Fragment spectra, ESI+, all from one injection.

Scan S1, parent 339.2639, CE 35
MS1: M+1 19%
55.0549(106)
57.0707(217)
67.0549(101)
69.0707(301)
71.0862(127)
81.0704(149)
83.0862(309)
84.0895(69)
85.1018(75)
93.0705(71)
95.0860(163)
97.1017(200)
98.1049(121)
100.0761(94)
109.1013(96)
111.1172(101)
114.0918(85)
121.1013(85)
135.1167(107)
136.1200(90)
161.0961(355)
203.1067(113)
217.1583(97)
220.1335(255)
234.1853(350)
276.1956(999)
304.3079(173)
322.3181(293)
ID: Low-mass fragments fit 161.0961 C11H13O+, 135.1167 C10H15+, 121.1013 C9H13+, 114.0918 C6H12NO+, 111.1172 C8H15+, 109.1013 C8H13+, 100.0761 C5H10NO+, 97.1017 C7H13+, 95.0860 C7H11+, 93.0705 C7H9+, 85.1018 C6H13+, 83.0862 C6H11+, 81.0704 C6H9+, 71.0862 C5H11+, 67.0549 C5H7+, 55.0549 C4H7+. Observed at 5.2 min.

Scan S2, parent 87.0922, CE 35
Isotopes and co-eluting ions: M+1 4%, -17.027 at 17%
53.0394(34)
58.0658(28)
70.0658(999) = C4H8N+
87.0922(255) = precursor
ID: Ion C4H11N2+, likely [M+H]+ of C4H10N2; structure open. Estimated probability 0.85. Observed at 5.1 min.
Chance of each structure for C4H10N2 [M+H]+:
  2-methylprop-1-ene-1,1-diamine, CC(C)=C(N)N (0.11)
  1-imino-2-methylpropan-2-amine, CC(C)(N)C=N (0.04)
  but-3-ene-1,1-diamine, C=CCC(N)N (0.04)
  2-(methylideneamino)propan-2-amine, C=NC(C)(C)N (0.04)
  pyrrolidin-3-amine, NC1CCNC1 (0.03)
  something else (0.74)

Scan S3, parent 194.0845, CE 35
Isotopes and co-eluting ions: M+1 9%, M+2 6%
56.0503(8)
57.0705(7)
58.0659(36) = C3H8N+
59.0499(19)
61.0939(7)
70.0659(9)
71.0736(72)
72.0815(688) = C4H10N+
73.0857(7)
92.0762(7)
123.0113(205) = C3H7O3S+
135.0442(99)
141.0217(34)
147.0805(133)
148.1121(12)
149.0598(12)
165.1024(18)
166.0867(9)
166.1422(8)
177.9308(8)
194.0846(999) = precursor
ID: Ion formula probably C7H16NO3S+. Estimated probability 0.77. Observed at 4.9 min.

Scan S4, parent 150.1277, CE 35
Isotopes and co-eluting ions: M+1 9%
108.9046(28)
121.0888(7) = C8H11N+•
135.1043(22) = C9H13N+•
150.1277(999) = precursor
ID: The ion is C10H16N+. Estimated probability 0.96. Observed at 4.9 min.

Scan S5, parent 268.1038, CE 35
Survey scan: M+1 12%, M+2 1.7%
136.0618(999) = C5H6N5+
268.1039(203) = precursor
ID: The ion is C10H14N5O4+. This scan alone may not settle the call. Estimated probability 0.91. Observed at 4.9 min.
Chance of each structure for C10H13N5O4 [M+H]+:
  2-(hydroxymethyl)-5-(2-imino-1H-purin-9-yl)oxolane-3,4-diol, N=c1nc2c(c[nH]1)ncn2C1OC(CO)C(O)C1O (0.11)
  Adenosine, Nc1ncnc2c1ncn2C1OC(CO)C(O)C1O (0.06)
  2-(6-aminopurin-9-yl)-5-methoxyoxolane-3,4-diol, COC1OC(n2cnc3c(N)ncnc32)C(O)C1O (0.06)
  Nc1nncc2c1ncn2C1OC(CO)C(O)C1O (0.03)
  something else (0.74)

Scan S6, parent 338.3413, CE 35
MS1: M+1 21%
55.0550(95) = C4H7+
57.0707(193) = C4H9+
67.0549(61) = C5H7+
69.0706(316) = C5H9+
71.0862(170) = C5H11+
81.0705(140) = C6H9+
83.0861(319) = C6H11+
85.1018(101) = C6H13+
93.0704(63) = C7H9+
95.0860(143) = C7H11+
97.0652(77) = C6H9O+
97.1017(305) = C7H13+
100.0761(84) = C5H10NO+
107.0860(68) = C8H11+
109.1015(103) = C8H13+
111.0808(70) = C7H11O+
111.1172(130) = C8H15+
114.0916(112) = C6H12NO+
121.1014(121) = C9H13+
125.0962(64) = C8H13O+
125.1327(52) = C9H17+
128.1071(69) = C7H14NO+
135.1169(138) = C10H15+
149.1325(86) = C11H17+
163.1483(63) = C12H19+
303.3044(175)
321.3150(282)
338.3415(999) = precursor
ID: Ion C22H44NO+, likely [M+H]+ of C22H43NO; structure open. Estimated probability 0.95. Observed at 5.3 min.

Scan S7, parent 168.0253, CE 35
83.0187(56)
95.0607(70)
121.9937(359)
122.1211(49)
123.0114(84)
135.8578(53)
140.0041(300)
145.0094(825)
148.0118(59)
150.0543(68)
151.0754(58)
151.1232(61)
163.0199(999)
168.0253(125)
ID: Likely magnesium adduct ion: MgC4H6N3O3+. Estimated probability 0.63. The spectrum may be mixed. Observed at 5.3 min.

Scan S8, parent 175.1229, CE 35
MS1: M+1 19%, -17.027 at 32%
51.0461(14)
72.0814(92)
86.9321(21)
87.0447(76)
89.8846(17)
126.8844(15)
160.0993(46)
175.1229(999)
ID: Ion formula probably C11H15N2+. Observed at 5.2 min.

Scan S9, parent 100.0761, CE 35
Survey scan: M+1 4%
55.0550(12) = C4H7+
56.0501(7) = C3H6N+
58.0295(25) = C2H4NO+
58.0659(9) = C3H8N+
69.0341(17) = C4H5O+
72.0451(80) = C3H6NO+
82.0657(20) = C5H8N+
83.0246(14)
83.0497(26) = C5H7O+
83.0862(31)
98.0605(6)
100.0761(999) = precursor
ID: Ion C5H10NO+, likely [M+H]+ of C5H9NO; structure open. Estimated probability 0.87. Observed at 5.3 min.
Chance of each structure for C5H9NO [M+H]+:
  Butyl isocyanate, CCCCN=C=O (0.17)
  4-ethylazetidin-2-one, CCC1CC(=O)N1 (0.07)
  something else (0.76)

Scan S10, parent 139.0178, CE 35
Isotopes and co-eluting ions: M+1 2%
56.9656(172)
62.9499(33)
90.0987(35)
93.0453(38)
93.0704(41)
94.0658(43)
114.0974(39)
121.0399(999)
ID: Likely calcium adduct ion: CaC4H7N2O+. This scan alone may not settle the call. Estimated probability 0.90. Observed at 4.8 min.

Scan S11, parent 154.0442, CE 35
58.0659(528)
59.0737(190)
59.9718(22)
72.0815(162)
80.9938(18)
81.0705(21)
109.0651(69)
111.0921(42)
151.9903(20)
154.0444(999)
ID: Low-mass fragments fit 109.0651 C7H9O+. The spectrum may be mixed. Observed at 4.9 min.

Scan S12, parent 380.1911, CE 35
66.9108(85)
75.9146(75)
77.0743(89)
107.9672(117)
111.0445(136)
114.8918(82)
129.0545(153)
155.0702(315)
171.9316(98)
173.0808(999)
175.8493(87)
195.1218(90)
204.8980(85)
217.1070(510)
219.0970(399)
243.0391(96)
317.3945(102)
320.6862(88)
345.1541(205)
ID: Neutral losses: H2O + NH3 to 345.1541. Low-mass fragments fit 155.0702 C8H11O3+, 129.0545 C6H9O3+, 111.0445 C6H7O2+. Observed at 5.2 min.

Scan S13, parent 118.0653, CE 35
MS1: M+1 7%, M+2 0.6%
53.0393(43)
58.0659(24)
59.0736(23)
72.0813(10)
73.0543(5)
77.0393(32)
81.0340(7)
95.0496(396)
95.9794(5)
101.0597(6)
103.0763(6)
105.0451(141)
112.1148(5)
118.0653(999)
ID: Ion formula probably C8H8N+. Observed at 5.3 min.

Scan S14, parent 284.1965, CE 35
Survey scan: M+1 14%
56.0502(71) = C3H6N+
77.9001(72)
88.0763(76) = C4H10NO+
96.9778(79)
96.9977(75)
104.0497(80) = C7H6N+
140.1867(63)
149.8546(81)
193.1337(339) = C11H17N2O+
221.1285(105) = C12H17N2O2+
221.1689(215)
223.2480(79)
235.0586(84)
239.1390(999) = C12H19N2O3+
ID: Ion formula probably C14H26N3O3+. This scan alone may not settle the call. Estimated probability 0.78. Observed at 5.1 min.

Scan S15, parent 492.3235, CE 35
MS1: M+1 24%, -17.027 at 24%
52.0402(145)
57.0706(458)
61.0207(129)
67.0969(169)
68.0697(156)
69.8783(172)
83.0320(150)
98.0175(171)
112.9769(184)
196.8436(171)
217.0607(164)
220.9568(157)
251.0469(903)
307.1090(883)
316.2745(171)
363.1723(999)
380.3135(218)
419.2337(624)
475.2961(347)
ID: Ion formula probably C28H47NO4P+. This scan alone may not settle the call. Observed at 4.9 min.

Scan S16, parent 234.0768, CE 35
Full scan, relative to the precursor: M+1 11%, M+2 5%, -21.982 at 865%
57.0706(25)
66.9412(10)
83.0336(14)
95.8641(10)
112.0736(161) = C4H11NNaO+
144.9930(731) = C3H6NaO3S+
163.0035(25)
178.1227(72)
186.0198(29)
186.1857(14)
187.8828(93)
210.8992(64)
216.1214(10)
218.1533(24)
219.7491(43)
234.0770(999) = precursor
ID: [M+Na]+ of C7H17NO4S; best candidate, uncertain: C[N+](C)(CCO)CCCS(=O)(=O)[O-]. Class: Organic sulfonic acids and derivatives. Estimated probability 0.54. Observed at 5.0 min.
Chance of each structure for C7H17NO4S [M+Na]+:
  C[N+](C)(CCO)CCCS(=O)(=O)[O-] (0.54)
  something else (0.46)

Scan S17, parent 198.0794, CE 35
60.0815(33) = C3H10N+
69.0706(46) = C5H9+
83.0861(40) = C6H11+
93.8611(23)
100.1125(691) = C6H14N+
107.0855(28)
118.1229(819) = C6H16NO+
138.0915(26)
152.1073(37)
158.9529(23)
180.1021(45)
198.0796(999) = precursor
ID: Ion formula probably C6H16NO4S+. Estimated probability 0.83. The spectrum may be mixed. Observed at 5.1 min.
Chance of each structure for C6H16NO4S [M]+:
  CC(C[N+](C)(C)C)OS(=O)(=O)O (in silico) (0.21)
  something else (0.79)

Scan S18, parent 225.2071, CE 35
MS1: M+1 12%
55.9158(39)
62.9142(44)
63.9470(36)
67.0365(45)
67.0678(39)
70.0658(221) = C4H8N+
75.9698(40)
82.0657(49) = C5H8N+
83.0860(42) = C6H11+
86.9649(46)
96.0812(999) = C6H10N+
101.9503(39)
113.1077(111) = C6H13N2+
119.9603(41)
121.0478(37)
137.9713(54)
139.1232(172) = C8H15N2+
141.1102(38)
154.8009(41)
160.9870(98)
165.1388(93) = C10H17N2+
169.9297(40)
180.1751(99)
182.1653(63) = C10H20N3+
208.1694(116)
208.1805(650) = C12H22N3+
218.7607(174)
225.2072(782) = precursor
ID: Ion C12H25N4+, likely [M+H]+ of C12H24N4; structure open. Estimated probability 0.90. Observed at 5.4 min.
Chance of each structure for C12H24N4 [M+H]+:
  CC1CC2NC(C)NC3NC(C)CC(N1)C23 (0.14)
  5,12-dimethyl-1,4,8,11-tetrazacyclotetradeca-4,11-diene, CC1=NCCNCCC(C)=NCCNCC1 (0.10)
  CC1CC2NC(C)CC3NC(C)CC(N1)N32 (0.04)
  something else (0.72)

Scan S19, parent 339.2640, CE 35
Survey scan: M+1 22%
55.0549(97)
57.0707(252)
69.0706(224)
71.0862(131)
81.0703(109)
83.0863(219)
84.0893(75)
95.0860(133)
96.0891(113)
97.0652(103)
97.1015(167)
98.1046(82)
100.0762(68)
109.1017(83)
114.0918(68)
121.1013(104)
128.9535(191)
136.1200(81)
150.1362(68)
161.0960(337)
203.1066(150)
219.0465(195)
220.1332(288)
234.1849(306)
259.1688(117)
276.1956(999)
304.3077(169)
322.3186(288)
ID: Low-mass fragments fit 161.0960 C11H13O+, 121.1013 C9H13+, 114.0918 C6H12NO+, 109.1017 C8H13+, 100.0762 C5H10NO+, 97.1015 C7H13+, 97.0652 C6H9O+, 95.0860 C7H11+, 83.0863 C6H11+, 81.0703 C6H9+, 71.0862 C5H11+. Observed at 4.8 min.

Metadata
Instrument: Q Exactive
Method: HILIC positive mode DDA
Run type: pooled QC
Run details: chromatography: HILIC; SeQuant ZIC- pHILIC (150 x 2.1mm,5um); material: Marine particulate matter
Data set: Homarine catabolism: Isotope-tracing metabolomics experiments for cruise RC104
